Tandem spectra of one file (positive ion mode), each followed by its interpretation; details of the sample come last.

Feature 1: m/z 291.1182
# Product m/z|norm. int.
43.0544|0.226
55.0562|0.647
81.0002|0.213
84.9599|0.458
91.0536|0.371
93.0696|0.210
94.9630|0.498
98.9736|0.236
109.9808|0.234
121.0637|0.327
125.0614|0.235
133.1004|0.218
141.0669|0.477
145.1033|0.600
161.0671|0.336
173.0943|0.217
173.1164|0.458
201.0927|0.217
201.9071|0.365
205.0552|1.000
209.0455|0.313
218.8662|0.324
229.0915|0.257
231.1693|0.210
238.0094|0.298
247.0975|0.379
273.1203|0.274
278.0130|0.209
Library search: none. No confident formula. Fragments with one fitting formula: 93.0696 C7H9+, 91.0536 C7H7+, 43.0544 C3H7+. Possible markers: 91.0536 (benzyl or tropylium).

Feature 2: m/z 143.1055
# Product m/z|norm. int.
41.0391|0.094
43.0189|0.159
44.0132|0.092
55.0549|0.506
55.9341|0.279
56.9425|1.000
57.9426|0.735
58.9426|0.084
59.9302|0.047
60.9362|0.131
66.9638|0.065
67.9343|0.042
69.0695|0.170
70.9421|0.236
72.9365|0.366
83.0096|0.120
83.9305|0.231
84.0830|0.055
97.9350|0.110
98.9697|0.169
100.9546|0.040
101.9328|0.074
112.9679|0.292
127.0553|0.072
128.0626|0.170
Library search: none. No confident formula. Fragments with one fitting formula: 69.0695 C5H9+, 55.0549 C4H7+, 41.0391 C3H5+.

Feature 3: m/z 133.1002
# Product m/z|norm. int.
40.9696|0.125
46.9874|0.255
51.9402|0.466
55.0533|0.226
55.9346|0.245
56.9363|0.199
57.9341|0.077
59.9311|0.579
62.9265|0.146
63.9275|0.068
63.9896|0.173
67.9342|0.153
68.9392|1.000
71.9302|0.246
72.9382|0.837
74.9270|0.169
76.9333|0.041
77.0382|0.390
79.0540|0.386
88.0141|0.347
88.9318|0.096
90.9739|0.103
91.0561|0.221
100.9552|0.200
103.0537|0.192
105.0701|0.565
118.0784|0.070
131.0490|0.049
The ion is C10H13+. Much of the strong signal is not assigned to this ion.

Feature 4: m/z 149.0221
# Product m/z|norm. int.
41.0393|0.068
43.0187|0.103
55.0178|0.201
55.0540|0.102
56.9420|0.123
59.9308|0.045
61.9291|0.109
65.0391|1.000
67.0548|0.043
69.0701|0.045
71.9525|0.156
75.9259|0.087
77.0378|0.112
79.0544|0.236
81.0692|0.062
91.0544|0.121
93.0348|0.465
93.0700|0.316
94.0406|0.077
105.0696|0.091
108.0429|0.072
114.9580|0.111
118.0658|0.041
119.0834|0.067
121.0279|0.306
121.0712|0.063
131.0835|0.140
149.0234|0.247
The ion is C8H5O3+.

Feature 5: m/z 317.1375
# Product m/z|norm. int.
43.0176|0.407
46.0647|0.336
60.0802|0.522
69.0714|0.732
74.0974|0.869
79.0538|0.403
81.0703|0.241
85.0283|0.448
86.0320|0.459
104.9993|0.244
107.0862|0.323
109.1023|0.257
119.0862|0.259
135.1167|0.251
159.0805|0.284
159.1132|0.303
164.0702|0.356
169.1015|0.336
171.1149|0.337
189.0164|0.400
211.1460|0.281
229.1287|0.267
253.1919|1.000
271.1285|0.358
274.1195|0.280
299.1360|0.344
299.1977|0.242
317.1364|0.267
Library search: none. No confident formula. Fragments with one fitting formula: 169.1015 C13H13+, 135.1167 C10H15+, 119.0862 C9H11+, 107.0862 C8H11+, 85.0283 C4H5O2+, 81.0703 C6H9+, 79.0538 C6H7+, 74.0974 C4H12N+, 60.0802 C3H10N+, 46.0647 C2H8N+, 43.0176 C2H3O+. Possible markers: 85.0283 (the acylcarnitine marker).

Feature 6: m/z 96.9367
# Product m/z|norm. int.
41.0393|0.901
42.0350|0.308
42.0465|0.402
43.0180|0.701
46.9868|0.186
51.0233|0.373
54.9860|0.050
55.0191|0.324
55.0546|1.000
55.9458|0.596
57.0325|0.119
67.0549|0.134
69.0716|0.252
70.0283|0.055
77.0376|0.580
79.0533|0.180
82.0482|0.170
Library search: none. No confident formula.

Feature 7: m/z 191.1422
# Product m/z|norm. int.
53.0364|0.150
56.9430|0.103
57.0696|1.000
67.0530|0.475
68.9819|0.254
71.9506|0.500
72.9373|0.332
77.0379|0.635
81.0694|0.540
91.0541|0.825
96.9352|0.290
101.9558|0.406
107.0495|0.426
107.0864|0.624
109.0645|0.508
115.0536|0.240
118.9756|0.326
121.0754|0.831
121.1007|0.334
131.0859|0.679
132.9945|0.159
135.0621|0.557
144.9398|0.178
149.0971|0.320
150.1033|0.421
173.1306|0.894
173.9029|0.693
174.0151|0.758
Ion formula probably C13H19O+. Confidence 0.88.
Structure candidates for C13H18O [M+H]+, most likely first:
- 23% Damascenone, CC=CC(=O)C1=C(C)C=CCC1(C)C
- 8% 4-[(E)-but-2-enylidene]-3,5,5-trimethylcyclohex-2-en-1-one, CC=CC=C1C(C)=CC(=O)CC1(C)C
- 6% CC(C)=CCC1CC(C=O)=CC=C1C
- 5% Megastigmatrienone, C=CC=CC1C(C)=CC(=O)CC1(C)C
- 58% not listed
Peaks:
- 150.1033 = C10H14O+•
- 149.0971 = C10H13O+
- 131.0859 = C10H11+
- 121.1007 = C9H13+
- 109.0645 = C7H9O+
- 107.0864 = C8H11+
- 107.0495 = C7H7O+
- 91.0541 = C7H7+
- 81.0694 = C6H9+
- 77.0379 = C6H5+
- 67.0530 = C5H7+
- 57.0696 = C4H9+

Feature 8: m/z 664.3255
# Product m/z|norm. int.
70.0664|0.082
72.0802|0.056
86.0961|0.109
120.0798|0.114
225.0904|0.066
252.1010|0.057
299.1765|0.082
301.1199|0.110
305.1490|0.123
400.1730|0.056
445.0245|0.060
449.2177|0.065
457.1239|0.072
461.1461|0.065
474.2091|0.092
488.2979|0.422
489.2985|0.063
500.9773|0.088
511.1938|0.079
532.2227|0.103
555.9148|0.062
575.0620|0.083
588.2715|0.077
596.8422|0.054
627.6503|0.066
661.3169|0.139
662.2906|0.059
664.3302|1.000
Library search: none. No confident formula. Fragments with one fitting formula: 86.0961 C5H12N+, 72.0802 C4H10N+. Possible markers: 86.0961 (leucine or isoleucine immonium).

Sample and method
Source: Homo sapiens
MS platform: 6545 Q-TOF LC/MS
Title: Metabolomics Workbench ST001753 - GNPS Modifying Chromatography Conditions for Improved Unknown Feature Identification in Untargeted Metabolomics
